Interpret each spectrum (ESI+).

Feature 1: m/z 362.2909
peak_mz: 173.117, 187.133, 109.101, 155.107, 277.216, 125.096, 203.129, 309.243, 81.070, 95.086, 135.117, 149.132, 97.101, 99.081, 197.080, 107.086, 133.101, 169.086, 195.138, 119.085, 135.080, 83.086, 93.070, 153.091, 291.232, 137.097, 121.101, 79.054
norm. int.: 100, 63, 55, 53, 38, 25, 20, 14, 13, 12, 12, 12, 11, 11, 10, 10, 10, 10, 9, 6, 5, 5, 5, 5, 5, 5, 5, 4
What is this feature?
Likely formula C19H36O5 ([M+NH4]+, ion C19H40NO5+). Class: Fatty Acyls. Retention time: 264 s.
Assigned peaks: m/z 309.243 C19H33O3+ | m/z 291.232 C19H31O2+ | m/z 277.216 C18H29O2+ | m/z 203.129 C10H19O4+ | m/z 195.138 C12H19O2+ | m/z 187.133 C10H19O3+ | m/z 173.117 C9H17O3+ | m/z 169.086 C9H13O3+ | m/z 155.107 C9H15O2+ | m/z 153.091 C9H13O2+ | m/z 149.132 C11H17+ | m/z 137.097 C9H13O+ | m/z 135.117 C10H15+ | m/z 135.080 C9H11O+ | m/z 133.101 C10H13+ | m/z 125.096 C8H13O+ | m/z 121.101 C9H13+ | m/z 119.085 C9H11+ | m/z 109.101 C8H13+ | m/z 107.086 C8H11+ | m/z 99.081 C6H11O+ | m/z 97.101 C7H13+ | m/z 95.086 C7H11+ | m/z 93.070 C7H9+ | m/z 83.086 C6H11+ | m/z 81.070 C6H9+ | m/z 79.054 C6H7+

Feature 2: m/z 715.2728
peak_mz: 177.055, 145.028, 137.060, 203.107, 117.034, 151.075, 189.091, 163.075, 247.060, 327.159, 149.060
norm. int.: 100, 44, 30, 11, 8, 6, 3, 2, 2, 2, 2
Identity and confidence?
Tentative composition C40H43O12+. Class: Dibenzylbutane lignans. Retention time: 291 s.
Assigned peaks: m/z 203.107 C13H15O2+ | m/z 177.055 C10H9O3+ | m/z 151.075 C9H11O2+ | m/z 145.028 C9H5O2+ | m/z 137.060 C8H9O2+ | m/z 117.034 C8H5O+

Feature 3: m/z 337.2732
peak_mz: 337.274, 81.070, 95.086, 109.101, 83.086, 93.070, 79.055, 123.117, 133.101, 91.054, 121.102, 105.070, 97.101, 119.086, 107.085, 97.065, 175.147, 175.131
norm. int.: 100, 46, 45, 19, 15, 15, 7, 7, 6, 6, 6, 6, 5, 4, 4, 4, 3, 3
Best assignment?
Tentatively the lipid MG 18:2 (C21H38O4, [M+H-H2O]+). Retention time: 288 s.
Assigned peaks: m/z 337.274 precursor | m/z 175.147 C13H19+ | m/z 133.101 C10H13+ | m/z 123.117 C9H15+ | m/z 121.102 C9H13+ | m/z 119.086 C9H11+ | m/z 109.101 C8H13+ | m/z 107.085 C8H11+ | m/z 105.070 C8H9+ | m/z 97.101 C7H13+ | m/z 97.065 C6H9O+ | m/z 95.086 C7H11+ | m/z 93.070 C7H9+ | m/z 91.054 C7H7+ | m/z 83.086 C6H11+ | m/z 81.070 C6H9+ | m/z 79.055 C6H7+

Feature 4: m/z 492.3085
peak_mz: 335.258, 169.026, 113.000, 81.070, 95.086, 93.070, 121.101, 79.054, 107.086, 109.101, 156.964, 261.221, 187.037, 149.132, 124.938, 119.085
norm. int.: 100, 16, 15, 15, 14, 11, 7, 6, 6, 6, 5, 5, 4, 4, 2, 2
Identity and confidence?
Tentative composition C24H47NO7P+. Retention time: 301 s.
Assigned peaks: m/z 335.258 C21H35O3+ | m/z 261.221 C18H29O+ | m/z 187.037 C4H12O6P+ | m/z 169.026 C4H10O5P+ | m/z 121.101 C9H13+ | m/z 113.000 CH6O4P+ | m/z 109.101 C8H13+ | m/z 107.086 C8H11+ | m/z 95.086 C7H11+ | m/z 93.070 C7H9+ | m/z 81.070 C6H9+ | m/z 79.054 C6H7+

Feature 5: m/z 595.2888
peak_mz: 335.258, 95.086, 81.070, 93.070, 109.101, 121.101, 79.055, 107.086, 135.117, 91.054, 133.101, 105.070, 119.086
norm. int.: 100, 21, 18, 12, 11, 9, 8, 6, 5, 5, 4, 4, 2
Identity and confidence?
Probably LPI 18:3, C27H47O12P, as [M+H]+. Retention time: 275 s.
Assigned peaks: m/z 335.258 C21H35O3+ | m/z 135.117 C10H15+ | m/z 133.101 C10H13+ | m/z 121.101 C9H13+ | m/z 109.101 C8H13+ | m/z 107.086 C8H11+ | m/z 95.086 C7H11+ | m/z 93.070 C7H9+ | m/z 91.054 C7H7+ | m/z 81.070 C6H9+ | m/z 79.055 C6H7+

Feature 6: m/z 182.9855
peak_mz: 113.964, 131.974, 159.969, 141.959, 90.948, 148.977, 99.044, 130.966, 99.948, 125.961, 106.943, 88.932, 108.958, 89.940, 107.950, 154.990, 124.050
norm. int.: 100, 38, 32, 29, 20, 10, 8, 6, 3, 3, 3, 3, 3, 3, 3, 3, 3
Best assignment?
Likely inorganic or metal-containing ion. Retention time: 266 s.

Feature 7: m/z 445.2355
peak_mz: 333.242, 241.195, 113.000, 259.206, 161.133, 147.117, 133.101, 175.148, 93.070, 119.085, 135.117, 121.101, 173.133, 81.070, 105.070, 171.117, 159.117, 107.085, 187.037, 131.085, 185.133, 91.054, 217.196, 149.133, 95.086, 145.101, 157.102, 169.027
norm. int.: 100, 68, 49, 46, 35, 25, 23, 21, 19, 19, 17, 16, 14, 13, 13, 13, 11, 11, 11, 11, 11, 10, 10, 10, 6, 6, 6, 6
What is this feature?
Likely formula C22H37O7P ([M+H]+, ion C22H38O7P+). Retention time: 251 s.
Structure candidates for C22H37O7P [M+H]+, most likely first: CCC=CCC=CCC=CCC=CCCCCC(=O)OCC(O)COP(=O)(O)OC (in silico) 0.08 | CCC=CCC=CCC=CCC=CCCCCC(=O)OC(CO)COP(=O)(O)OC (in silico) 0.03 | something else 0.89
Assigned peaks: m/z 333.242 C21H33O3+ | m/z 259.206 C18H27O+ | m/z 241.195 C18H25+ | m/z 217.196 C16H25+ | m/z 187.037 C4H12O6P+ | m/z 185.133 C14H17+ | m/z 175.148 C13H19+ | m/z 173.133 C13H17+ | m/z 171.117 C13H15+ | m/z 169.027 C4H10O5P+ | m/z 161.133 C12H17+ | m/z 159.117 C12H15+ | m/z 157.102 C12H13+ | m/z 149.133 C11H17+ | m/z 147.117 C11H15+ | m/z 145.101 C11H13+ | m/z 135.117 C10H15+ | m/z 133.101 C10H13+ | m/z 131.085 C10H11+ | m/z 121.101 C9H13+ | m/z 119.085 C9H11+ | m/z 113.000 CH6O4P+ | m/z 107.085 C8H11+ | m/z 105.070 C8H9+ | m/z 95.086 C7H11+ | m/z 93.070 C7H9+ | m/z 91.054 C7H7+ | m/z 81.070 C6H9+

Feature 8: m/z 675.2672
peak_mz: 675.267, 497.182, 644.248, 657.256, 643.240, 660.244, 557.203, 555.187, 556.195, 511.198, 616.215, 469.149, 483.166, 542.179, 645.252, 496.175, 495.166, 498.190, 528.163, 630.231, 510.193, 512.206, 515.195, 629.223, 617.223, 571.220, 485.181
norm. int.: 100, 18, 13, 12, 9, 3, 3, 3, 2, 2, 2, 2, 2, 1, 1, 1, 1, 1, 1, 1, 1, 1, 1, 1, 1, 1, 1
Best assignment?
Mass differences fit H2O to 657.256, CH4O to 643.240. Ranked ion formulas (unconfirmed): C34H43O14+ 0.68; C35H39N4O10+ 0.25. If right, neutral C34H42O14, [M+H]+. If C34H43O14+: fragments: 657.256 C34H41O13+, 643.240 C33H39O13+, 557.203 C29H33O11+, 555.187 C29H31O11+, 511.198 C28H31O9+, 497.182 C27H29O9+, 495.166 C27H27O9+, 483.166 C26H27O9+, 469.149 C25H25O9+. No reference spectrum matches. Retention time: 279 s.

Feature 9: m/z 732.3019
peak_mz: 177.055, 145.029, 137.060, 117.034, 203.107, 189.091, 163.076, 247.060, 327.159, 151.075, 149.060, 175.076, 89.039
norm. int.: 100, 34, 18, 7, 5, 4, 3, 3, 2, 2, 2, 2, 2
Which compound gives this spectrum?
[M+NH4]+ of C40H42O12; best candidate, uncertain: COc1cc(C=CC(=O)OCC(Cc2ccc(O)c(OC)c2)C(COC(=O)C=Cc2ccc(O)c(OC)c2)Cc2ccc(O)c(OC)c2)ccc1O. Class: Dibenzylbutane lignans. Retention time: 290 s.
Structure candidates for C40H42O12 [M+NH4]+, most likely first: COc1cc(C=CC(=O)OCC(Cc2ccc(O)c(OC)c2)C(COC(=O)C=Cc2ccc(O)c(OC)c2)Cc2ccc(O)c(OC)c2)ccc1O 0.65 | COc1ccc(C=CC(=O)OCC(Cc2ccc(O)c(OC)c2)C(COC(=O)C=Cc2ccc(O)c(OC)c2)Cc2ccc(O)c(OC)c2)cc1O 0.07 | something else 0.28
Assigned peaks: m/z 203.107 C13H15O2+ | m/z 177.055 C10H9O3+ | m/z 145.029 C9H5O2+ | m/z 137.060 C8H9O2+ | m/z 117.034 C8H5O+

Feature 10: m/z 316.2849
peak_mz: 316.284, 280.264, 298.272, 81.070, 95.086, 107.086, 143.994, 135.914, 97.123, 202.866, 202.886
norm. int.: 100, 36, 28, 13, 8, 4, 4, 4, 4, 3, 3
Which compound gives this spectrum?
Likely formula C18H37NO3 ([M+H]+, ion C18H38NO3+). Retention time: 283 s.
Structure candidates for C18H37NO3 [M+H]+, most likely first: Prosopine, CC(O)CCCCCCCCCCC1CCC(O)C(CO)N1 0.10 | something else 0.90
Assigned peaks: m/z 316.284 precursor | m/z 280.264 C18H34NO+ | m/z 107.086 C8H11+ | m/z 95.086 C7H11+ | m/z 81.070 C6H9+

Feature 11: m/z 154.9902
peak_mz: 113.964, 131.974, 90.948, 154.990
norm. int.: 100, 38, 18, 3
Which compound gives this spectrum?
Likely inorganic or metal-containing ion. Retention time: 293 s.

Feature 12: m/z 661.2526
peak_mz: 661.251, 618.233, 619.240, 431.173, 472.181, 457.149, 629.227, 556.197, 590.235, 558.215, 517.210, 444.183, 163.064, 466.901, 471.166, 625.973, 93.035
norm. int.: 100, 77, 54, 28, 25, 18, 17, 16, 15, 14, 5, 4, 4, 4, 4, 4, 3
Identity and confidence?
Mass differences fit CH4O to 629.227, C2H2O to 619.240. No formula scored well. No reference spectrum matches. Retention time: 260 s.

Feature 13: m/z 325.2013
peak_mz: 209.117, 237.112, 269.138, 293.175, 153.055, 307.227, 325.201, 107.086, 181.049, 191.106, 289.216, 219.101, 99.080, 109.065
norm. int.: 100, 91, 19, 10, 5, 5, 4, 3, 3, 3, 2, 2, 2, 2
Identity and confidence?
Likely formula C18H28O5 ([M+H]+, ion C18H29O5+). Retention time: 305 s.
Assigned peaks: m/z 325.201 precursor | m/z 293.175 C17H25O4+ | m/z 269.138 C14H21O5+ | m/z 237.112 C13H17O4+ | m/z 209.117 C12H17O3+ | m/z 153.055 C8H9O3+

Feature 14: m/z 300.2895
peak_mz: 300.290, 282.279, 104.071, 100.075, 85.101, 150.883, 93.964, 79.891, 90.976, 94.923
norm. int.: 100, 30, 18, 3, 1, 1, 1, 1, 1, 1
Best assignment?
Tentatively the lipid SPB 18:1;O2 (C18H37NO2, [M+H]+). Retention time: 301 s.
Assigned peaks: m/z 300.290 precursor | m/z 282.279 C18H36NO+ | m/z 104.071 C4H10NO2+ | m/z 100.075 C5H10NO+

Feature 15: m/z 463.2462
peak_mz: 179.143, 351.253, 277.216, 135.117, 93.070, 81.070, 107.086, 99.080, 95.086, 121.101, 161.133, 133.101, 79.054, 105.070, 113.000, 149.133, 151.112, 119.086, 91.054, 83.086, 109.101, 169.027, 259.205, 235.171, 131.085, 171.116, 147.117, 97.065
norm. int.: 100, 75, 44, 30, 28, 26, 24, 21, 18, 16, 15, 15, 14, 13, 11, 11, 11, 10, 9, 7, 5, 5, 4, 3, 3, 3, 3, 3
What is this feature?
Ranked ion formulas (unconfirmed): C22H40O8P+ 0.81; C27H36NaO5+ 0.10. If right, neutral C22H39O8P, [M+H]+. If C22H40O8P+: main product ions: 351.253 C21H35O4+, 277.216 C18H29O2+, 259.205 C18H27O+, 179.143 C12H19O+, 169.027 C4H10O5P+, 161.133 C12H17+, 151.112 C10H15O+, 149.133 C11H17+, 135.117 C10H15+, 133.101 C10H13+, 121.101 C9H13+, 119.086 C9H11+, 113.000 CH6O4P+, 109.101 C8H13+, 107.086 C8H11+, 105.070 C8H9+, 99.080 C6H11O+, 95.086 C7H11+, 93.070 C7H9+, 91.054 C7H7+, 83.086 C6H11+, 81.070 C6H9+, 79.054 C6H7+. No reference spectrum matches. Retention time: 268 s.

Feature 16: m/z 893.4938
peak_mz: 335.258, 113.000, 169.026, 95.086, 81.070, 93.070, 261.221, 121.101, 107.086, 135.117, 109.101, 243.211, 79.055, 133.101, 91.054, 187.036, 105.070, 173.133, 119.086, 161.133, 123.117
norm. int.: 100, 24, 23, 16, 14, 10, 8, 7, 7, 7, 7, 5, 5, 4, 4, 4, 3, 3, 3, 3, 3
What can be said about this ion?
Tentative composition C44H79O14P2+. Retention time: 301 s.
Structure candidates for C22H39O7P [2M+H]+, most likely first: CCC=CCC=CCC=CCCCCCCCC(=O)OCC(O)COP(=O)(O)OC (in silico) 0.10 | CCC=CCC=CCC=CCCCCCCCC(=O)OC(CO)COP(=O)(O)OC (in silico) 0.05 | something else 0.85
Assigned peaks: m/z 335.258 C21H35O3+ | m/z 261.221 C18H29O+ | m/z 243.211 C18H27+ | m/z 169.026 C4H10O5P+ | m/z 135.117 C10H15+ | m/z 133.101 C10H13+ | m/z 121.101 C9H13+ | m/z 113.000 CH6O4P+ | m/z 109.101 C8H13+ | m/z 107.086 C8H11+ | m/z 95.086 C7H11+ | m/z 93.070 C7H9+ | m/z 81.070 C6H9+ | m/z 79.055 C6H7+

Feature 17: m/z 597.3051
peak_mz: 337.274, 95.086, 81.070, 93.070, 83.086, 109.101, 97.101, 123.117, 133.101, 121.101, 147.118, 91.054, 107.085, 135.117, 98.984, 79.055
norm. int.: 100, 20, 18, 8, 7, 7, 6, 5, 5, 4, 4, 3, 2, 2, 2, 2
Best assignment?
Tentatively the lipid LPI 18:2 (C27H49O12P, [M+H]+). Retention time: 287 s.
Assigned peaks: m/z 337.274 C21H37O3+ | m/z 147.118 C11H15+ | m/z 133.101 C10H13+ | m/z 123.117 C9H15+ | m/z 121.101 C9H13+ | m/z 109.101 C8H13+ | m/z 97.101 C7H13+ | m/z 95.086 C7H11+ | m/z 93.070 C7H9+ | m/z 83.086 C6H11+ | m/z 81.070 C6H9+

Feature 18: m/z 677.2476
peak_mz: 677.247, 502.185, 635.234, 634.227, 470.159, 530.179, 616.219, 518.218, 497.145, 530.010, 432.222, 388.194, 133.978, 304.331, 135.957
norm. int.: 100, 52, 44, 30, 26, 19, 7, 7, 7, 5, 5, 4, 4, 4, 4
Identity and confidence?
Ranked ion formulas (unconfirmed): C37H38N2NaO9+ 0.24. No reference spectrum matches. Retention time: 252 s.

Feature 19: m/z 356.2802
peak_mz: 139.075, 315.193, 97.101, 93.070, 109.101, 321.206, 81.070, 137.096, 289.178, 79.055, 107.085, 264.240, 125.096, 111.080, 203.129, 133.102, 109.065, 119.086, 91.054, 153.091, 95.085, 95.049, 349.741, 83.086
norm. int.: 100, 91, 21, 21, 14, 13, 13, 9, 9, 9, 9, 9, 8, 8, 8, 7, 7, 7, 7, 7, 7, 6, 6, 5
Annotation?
Tentative composition C20H38NO4+. Retention time: 308 s.
Structure candidates for C20H34O4 [M+NH4]+, most likely first: bis(3-methylbut-2-enyl) decanedioate, CC(C)=CCOC(=O)CCCCCCCCC(=O)OCC=C(C)C 0.30 | 10-[(2Z)-3,7-dimethylocta-2,6-dienoxy]-10-oxodecanoic acid, CC(C)=CCCC(C)=CCOC(=O)CCCCCCCCC(=O)O 0.09 | bis(2-methylbut-3-en-2-yl) decanedioate, C=CC(C)(C)OC(=O)CCCCCCCCC(=O)OC(C)(C)C=C 0.04 | something else 0.57
Assigned peaks: m/z 203.129 C10H19O4+ | m/z 153.091 C9H13O2+ | m/z 139.075 C8H11O2+ | m/z 137.096 C9H13O+ | m/z 133.102 C10H13+ | m/z 125.096 C8H13O+ | m/z 119.086 C9H11+ | m/z 111.080 C7H11O+ | m/z 109.101 C8H13+ | m/z 109.065 C7H9O+ | m/z 107.085 C8H11+ | m/z 97.101 C7H13+ | m/z 95.085 C7H11+ | m/z 95.049 C6H7O+ | m/z 93.070 C7H9+ | m/z 91.054 C7H7+ | m/z 83.086 C6H11+ | m/z 81.070 C6H9+ | m/z 79.055 C6H7+

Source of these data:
Organism or sample type: Cucumis melo
Mass spectrometer: Q Exactive
Study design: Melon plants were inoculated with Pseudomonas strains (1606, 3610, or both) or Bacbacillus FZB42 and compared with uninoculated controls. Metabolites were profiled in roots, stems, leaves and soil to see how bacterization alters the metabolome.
This injection: treatment: uninoculated control; material: stem 2
Study: bacterized plants
Keywords: Bacterized plants
Repository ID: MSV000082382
